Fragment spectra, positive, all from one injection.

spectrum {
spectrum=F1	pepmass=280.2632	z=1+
280.263; 1000 precursor
95.085; 113 C7H11+ loss of C11H23NO
81.070; 108 C6H9+ loss of C12H25NO
135.080; 82 C9H11O+ loss of C9H23N
67.054; 81 C5H7+
69.070; 70 C5H9+
250.253; 69 C17H32N+ loss of CH2O
133.065; 69
83.085; 59 C6H11+ loss of C12H23NO
107.085; 57 C8H11+ loss of C10H23NO
109.101; 52 C8H13+ loss of C10H21NO
262.252; 47 C18H32N+ loss of H2O
93.070; 46 C7H9+ loss of C11H25NO
56.050; 40 C3H6N+
}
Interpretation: A weak lead: SPB 18:2;O2, C18H35NO2, [M+H-H2O]+. (p = 0.66). It comes off at 354 s.

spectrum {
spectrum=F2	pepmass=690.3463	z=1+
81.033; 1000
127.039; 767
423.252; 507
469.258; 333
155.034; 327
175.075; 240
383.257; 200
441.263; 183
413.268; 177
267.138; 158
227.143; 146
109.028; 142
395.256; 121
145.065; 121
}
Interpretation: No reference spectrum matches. Tentative formulas, best first: C36H52NO12+ (97% of fragment height). By mass alone: 155.034 C7H7O4+, 127.039 C6H7O3+, 109.028 C6H5O2+, 81.033 C5H5O+. It comes off at 375 s.

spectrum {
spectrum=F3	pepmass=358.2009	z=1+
191.106; 1000 C12H15O2+ loss of C9H13NO2
99.080; 238 C6H11O+
161.096; 192 C11H13O+ loss of C10H15NO3
71.085; 168 C5H11+
135.080; 154 C9H11O+
214.107; 118 C10H16NO4+ loss of C11H12
127.039; 104 C6H7O3+
252.160; 92 C14H22NO3+ loss of C7H6O
272.080; 80
340.227; 72
149.059; 71 C9H9O2+
340.284; 66
192.109; 65
125.096; 59 C8H13O+
}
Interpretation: Likely Bisphenol A diglycidyl ether, CC(C)(c1ccc(OCC2CO2)cc1)c1ccc(OCC2CO2)cc1 or a close isomer (C21H24O4, [M+NH4]+). (p = 0.83). It comes off at 377 s.
Candidates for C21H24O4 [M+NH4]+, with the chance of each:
  Bisphenol A diglycidyl ether, CC(C)(c1ccc(OCC2CO2)cc1)c1ccc(OCC2CO2)cc1, p=0.25
  not listed, p=0.75

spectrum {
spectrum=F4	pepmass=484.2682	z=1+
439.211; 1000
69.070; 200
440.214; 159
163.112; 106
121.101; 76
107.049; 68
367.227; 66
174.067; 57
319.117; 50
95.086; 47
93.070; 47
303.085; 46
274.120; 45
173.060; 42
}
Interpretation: Tentative composition C26H39NNaO6+. A better scan would help confirm this. It comes off at 365 s.

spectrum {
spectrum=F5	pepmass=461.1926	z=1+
461.193; 1000 precursor
119.085; 122 C9H11+
325.067; 77 C16H14NaO6+ loss of C10H16
287.200; 39 C19H27O2+ loss of C7H3NaO4
299.089; 31 C15H16NaO5+ loss of C11H14O
297.069; 30
135.080; 27 C9H11O+
296.066; 19 C15H13NaO5+•
443.273; 16
419.228; 16
69.070; 15 C5H9+
417.205; 13
120.089; 11
166.050; 10
}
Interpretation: C26H30NaO6+; most likely C26H30O6 as [M+Na]+. No structure assigned. (p = 0.81). It comes off at 376 s.

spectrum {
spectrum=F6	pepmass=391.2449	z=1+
391.245; 1000 precursor
149.023; 869 C8H5O3+
71.085; 126 C5H11+
167.034; 122 C8H7O4+
57.070; 87 C4H9+
131.085; 61 C10H11+
150.027; 36
145.097; 34
}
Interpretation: C21H36NaO5+; most likely C21H36O5 as [M+Na]+. No structure assigned. A better scan would help confirm this. (p = 0.88). It comes off at 371 s.

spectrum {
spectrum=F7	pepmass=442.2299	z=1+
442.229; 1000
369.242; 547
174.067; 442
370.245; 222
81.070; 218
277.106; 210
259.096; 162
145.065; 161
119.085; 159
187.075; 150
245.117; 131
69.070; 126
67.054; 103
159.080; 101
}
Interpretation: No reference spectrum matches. Formula: undetermined. By mass alone: 119.085 C9H11+, 81.070 C6H9+, 69.070 C5H9+, 67.054 C5H7+. It comes off at 376 s.

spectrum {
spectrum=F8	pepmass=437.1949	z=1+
69.070; 1000 C5H9+
437.195; 518 precursor
107.049; 437 C7H7O+
163.111; 199 C11H15O+
121.065; 195 C8H9O+
275.091; 94 C15H15O5+ loss of C11H14O
95.049; 65 C6H7O+
93.070; 64 C7H9+
365.174; 57 C23H25O4+ loss of C3H4O2
79.054; 46 C6H7+
121.101; 46
395.184; 36
231.065; 36
145.101; 35
}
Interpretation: Tentative composition C26H29O6+. (p = 0.56). It comes off at 377 s.

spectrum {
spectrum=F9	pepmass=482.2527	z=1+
437.195; 1000 C26H29O6+ loss of C2H7N
69.070; 648 C5H9+
107.049; 284 C7H7O+
163.111; 218 C11H15O+
438.198; 171
309.297; 140
121.065; 135 C8H9O+
275.091; 100 C15H15O5+
365.174; 67 C23H25O4+ loss of C5H11NO2
93.070; 53 C7H9+
95.049; 45 C6H7O+
121.101; 44
107.085; 35
145.101; 30
}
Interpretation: Tentative composition C28H36NO6+. (p = 0.63). It comes off at 379 s.

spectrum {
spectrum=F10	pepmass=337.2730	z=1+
337.273; 1000 precursor
81.070; 404 C6H9+
95.085; 366 C7H11+
67.054; 278 C5H7+
69.070; 239 C5H9+
109.101; 184 C8H13+
240.966; 172
83.085; 169 C6H11+
55.054; 126 C4H7+
97.101; 111 C7H13+
93.070; 111 C7H9+
57.034; 110 C3H5O+
123.117; 99 C9H15+
121.101; 89
}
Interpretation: A weak lead: MG 18:2, C21H38O4, [M+H-H2O]+. (p = 0.70). It comes off at 370 s.

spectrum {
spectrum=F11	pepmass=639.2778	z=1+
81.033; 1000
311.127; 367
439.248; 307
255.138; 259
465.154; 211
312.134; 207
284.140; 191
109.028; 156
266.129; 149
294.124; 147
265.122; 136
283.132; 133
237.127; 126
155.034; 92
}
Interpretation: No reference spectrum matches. Tentative formulas, best first: C35H43O11+ (93% of fragment height). If right, neutral C35H42O11, [M+H]+. Assuming C35H43O11+: fragments: 465.154 C26H25O8+, 439.248 C27H35O5+, 311.127 C19H19O4+, 283.132 C18H19O3+, 265.122 C18H17O2+, 255.138 C17H19O2+, 237.127 C17H17O+, 155.034 C7H7O4+, 109.028 C6H5O2+, 81.033 C5H5O+. It comes off at 358 s.

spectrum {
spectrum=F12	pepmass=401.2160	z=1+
99.080; 1000 C6H11O+
71.085; 819 C5H11+
127.039; 344 C6H7O3+
109.028; 152 C6H5O2+
285.133; 82 C14H21O6+ loss of C6H12O2
81.033; 79 C5H5O+
201.163; 64 C15H21+
97.028; 48 C5H5O2+
349.656; 47
100.084; 42
81.070; 34
69.033; 34
191.058; 34
350.158; 31
}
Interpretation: C20H33O8+; most likely C20H32O8 as [M+H]+. No structure assigned. (p = 0.72). It comes off at 373 s.

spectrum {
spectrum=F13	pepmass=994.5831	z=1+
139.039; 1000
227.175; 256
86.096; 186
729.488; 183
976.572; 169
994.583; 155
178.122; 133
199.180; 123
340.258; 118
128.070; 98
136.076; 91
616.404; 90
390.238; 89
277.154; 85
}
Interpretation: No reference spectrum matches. Formula: undetermined. Neutral losses: H2O to 976.572. By mass alone: 139.039 C7H7O3+, 136.076 C8H10NO+, 128.070 C6H10NO2+, 86.096 C5H12N+. Commonly read as 86.096 (leucine or isoleucine immonium), though other structures fit. It comes off at 367 s.

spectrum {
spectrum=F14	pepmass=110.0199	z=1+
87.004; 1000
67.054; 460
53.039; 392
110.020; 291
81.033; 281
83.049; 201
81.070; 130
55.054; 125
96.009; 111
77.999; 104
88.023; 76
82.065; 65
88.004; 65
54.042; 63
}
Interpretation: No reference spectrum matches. Formula: undetermined. It comes off at 377 s.

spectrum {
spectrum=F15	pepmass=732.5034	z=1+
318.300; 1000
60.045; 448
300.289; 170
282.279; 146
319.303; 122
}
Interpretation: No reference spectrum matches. Tentative formulas, best first: C42H70NO9+ (85% of fragment height). If right, neutral C42H69NO9, [M+H]+. Assuming C42H70NO9+: fragment formulas: 318.300 C18H40NO3+, 300.289 C18H38NO2+, 282.279 C18H36NO+, 60.045 C2H6NO+. It comes off at 357 s.

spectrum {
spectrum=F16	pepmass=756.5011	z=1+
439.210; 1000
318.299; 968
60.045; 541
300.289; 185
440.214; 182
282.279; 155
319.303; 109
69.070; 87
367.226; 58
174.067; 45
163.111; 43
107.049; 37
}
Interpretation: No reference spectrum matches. Formula: undetermined. By mass alone: 69.070 C5H9+, 60.045 C2H6NO+. It comes off at 356 s.

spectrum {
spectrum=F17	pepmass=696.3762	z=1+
99.080; 1000 C6H11O+
71.085; 407 C5H11+
127.039; 227 C6H7O3+
261.133; 171 C12H21O6+
285.133; 145 C14H21O6+
109.028; 82 C6H5O2+
243.122; 53 C12H19O5+
69.033; 51 C4H5O+
145.049; 39
97.028; 36
100.084; 36
225.112; 35
}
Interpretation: C32H58NO15+; most likely C32H54O15 as [M+NH4]+. No structure assigned. (p = 0.83). It comes off at 373 s.

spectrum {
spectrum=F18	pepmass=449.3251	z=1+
253.195; 1000
449.325; 984 precursor
431.315; 673 C27H43O4+ loss of H2O
113.060; 618 C6H9O2+
85.065; 612 C5H9O+
271.205; 368 C19H27O+ loss of C8H18O4
413.304; 319 C27H41O3+ loss of 2 H2O
395.293; 295 C27H39O2+ loss of 3 H2O
283.242; 277 C21H31+ loss of C6H14O5
143.106; 166 C8H15O2+
377.283; 139 C27H37O+ loss of H8O4
254.198; 136
67.054; 133 C5H7+
432.318; 130
}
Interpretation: Tentative composition C27H45O5+. (p = 0.59). It comes off at 364 s.

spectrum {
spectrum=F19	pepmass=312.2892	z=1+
294.279; 1000 C19H36NO+ loss of H2O
86.060; 720 C4H8NO+
95.085; 217 C7H11+
81.070; 190 C6H9+
69.070; 187 C5H9+
109.101; 135 C8H13+
67.054; 124 C5H7+
295.282; 122
264.268; 120 C18H34N+ loss of CH4O2
83.085; 119 C6H11+
97.101; 100 C7H13+
93.070; 95 C7H9+
105.070; 87 C8H9+
276.268; 87 C19H34N+ loss of 2 H2O
}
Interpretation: A weak lead: SPB 19:2;O2, C19H37NO2, [M+H]+. (p = 0.88). It comes off at 365 s.

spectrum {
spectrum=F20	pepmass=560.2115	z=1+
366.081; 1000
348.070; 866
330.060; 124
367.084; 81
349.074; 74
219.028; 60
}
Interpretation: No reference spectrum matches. Formula: undetermined. It comes off at 362 s.

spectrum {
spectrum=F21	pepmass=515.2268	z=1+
121.101; 1000
69.033; 432 C4H5O+
69.070; 425 C5H9+
93.070; 353 C7H9+
163.111; 256 C11H15O+
413.158; 236 C23H25O7+ loss of C5H10O2
107.049; 198 C7H7O+
229.013; 151
273.040; 118 C14H9O6+
95.085; 109 C7H11+
261.040; 106 C13H9O6+
161.096; 104 C11H13O+
303.088; 100
319.132; 96 C21H19O3+ loss of C7H16O6
}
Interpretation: Tentative composition C28H35O9+. (p = 0.82). It comes off at 368 s.

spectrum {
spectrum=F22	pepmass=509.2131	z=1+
509.213; 1000 precursor
465.228; 406
69.070; 337 C5H9+
421.198; 336 C24H30NaO5+ loss of C3H4O3
163.112; 189 C11H15O+
107.049; 161 C7H7O+
125.096; 100 C8H13O+
107.085; 82 C8H11+
121.064; 72 C8H9O+
109.101; 66 C8H13+
81.070; 65 C6H9+
93.070; 63 C7H9+
121.101; 61
439.211; 56 C26H31O6+ loss of CH3NaO2
}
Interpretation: Tentative composition C27H34NaO8+. Another ion of the same compound would help confirm this. (p = 0.75). It comes off at 359 s.

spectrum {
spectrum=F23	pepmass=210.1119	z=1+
154.050; 1000 C7H8NO3+ loss of C4H8
112.039; 166 C5H6NO2+ loss of C6H10O
168.065; 112 C8H10NO3+ loss of C3H6
210.112; 80 precursor
155.053; 42
150.055; 37
}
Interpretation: C11H16NO3+; most likely C11H15NO3 as [M+H]+. No structure assigned. (p = 0.88). It comes off at 360 s.

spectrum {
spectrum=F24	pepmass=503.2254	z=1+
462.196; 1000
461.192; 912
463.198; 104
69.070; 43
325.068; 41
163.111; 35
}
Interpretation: Tentative composition C27H35O9+. Another ion of the same compound would help confirm this. Much of the strong signal is not assigned to this ion. It comes off at 357 s.

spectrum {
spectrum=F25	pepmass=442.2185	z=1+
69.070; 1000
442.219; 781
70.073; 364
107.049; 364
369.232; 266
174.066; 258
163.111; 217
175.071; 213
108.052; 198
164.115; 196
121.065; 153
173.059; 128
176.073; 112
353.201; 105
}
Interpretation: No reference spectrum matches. Formula: undetermined. By mass alone: 163.111 C11H15O+, 121.065 C8H9O+, 107.049 C7H7O+, 69.070 C5H9+. It comes off at 360 s.

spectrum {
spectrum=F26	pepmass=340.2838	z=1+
62.060; 1000 C2H8NO+
322.273; 852 C20H36NO2+ loss of H2O
340.284; 316 precursor
99.080; 138 C6H11O+
71.085; 130 C5H11+
242.211; 96 C14H28NO2+ loss of C6H10O
323.276; 94
81.070; 89 C6H9+
95.085; 82 C7H11+
224.200; 70 C14H26NO+ loss of C6H12O2
147.117; 70 C11H15+ loss of C9H23NO3
279.231; 45 C18H31O2+ loss of C2H7NO
67.054; 43 C5H7+
243.211; 35
}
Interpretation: C20H38NO3+; most likely C20H37NO3 as [M+H]+. No structure assigned. (p = 0.93). It comes off at 367 s.

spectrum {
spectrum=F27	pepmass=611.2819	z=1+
611.282; 1000 precursor
491.225; 126 C25H32N4NaO5+ loss of C8H8O
394.173; 70 C20H25N3NaO4+
334.173; 68 C15H25N3NaO4+
583.288; 62 C32H40N4NaO5+ loss of CO
468.224; 39 C27H31N3NaO3+ loss of C6H9NO3
514.230; 36 C28H33N3NaO5+ loss of C5H7NO
295.105; 35 C15H16N2NaO3+
415.162; 33
237.121; 28 C10H18N2NaO3+
138.052; 24 C5H9NNaO2+
348.168; 20 C19H23N3NaO2+
492.228; 19
584.291; 15
}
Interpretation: Tentative composition C33H40N4NaO6+. (p = 0.58). It comes off at 370 s.
Candidates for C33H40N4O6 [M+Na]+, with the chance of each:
  CC(C)C1NC(=O)C2CCCN2C(=O)C(Cc2ccccc2)NC(=O)C(Cc2ccccc2)OC(=O)C2CCCN2C1=O (in silico), p=0.13
  not listed, p=0.87

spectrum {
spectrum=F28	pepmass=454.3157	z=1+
454.315; 1000 precursor
154.050; 788 C7H8NO3+
69.070; 81 C5H9+
121.101; 71
282.279; 67 C18H36NO+ loss of C7H8O5
93.070; 49 C7H9+
197.132; 42 C15H17+
108.044; 38 C6H6NO+
155.053; 33
163.111; 33 C11H15O+
83.085; 32 C6H11+
95.085; 28
81.070; 25
}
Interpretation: Tentative composition C25H44NO6+. Another ion of the same compound would help confirm this. (p = 0.60). It comes off at 369 s.

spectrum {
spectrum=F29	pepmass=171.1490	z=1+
171.149; 1000 precursor
89.071; 548 C3H9N2O+ loss of C6H10
72.044; 284 C3H6NO+ loss of C6H13N
100.112; 113 C6H14N+ loss of C3H5NO
83.085; 68 C6H11+ loss of C3H8N2O
57.070; 65 C4H9+ loss of C5H10N2O
130.050; 55
153.091; 54
85.028; 45
143.085; 42
142.146; 38
111.044; 38
109.064; 38
111.080; 37 C7H11O+ loss of C2H8N2
}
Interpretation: C9H19N2O+; most likely C9H18N2O as [M+H]+. No structure assigned. A better scan would help confirm this. (p = 0.80). It comes off at 377 s.

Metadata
Sample origin: Alternaria
MS platform: Q Exactive
Preparation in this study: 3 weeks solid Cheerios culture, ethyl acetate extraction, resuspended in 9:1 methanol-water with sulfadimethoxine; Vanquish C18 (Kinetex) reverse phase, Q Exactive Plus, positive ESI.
Extract: ethyl acetate
Time: 3 weeks
Material: fungal culture extract
Method: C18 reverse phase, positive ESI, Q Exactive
Dataset: Chemical and Genetic Fungal Diversity
Keywords: LCMS, ALTERNARIA
Accession: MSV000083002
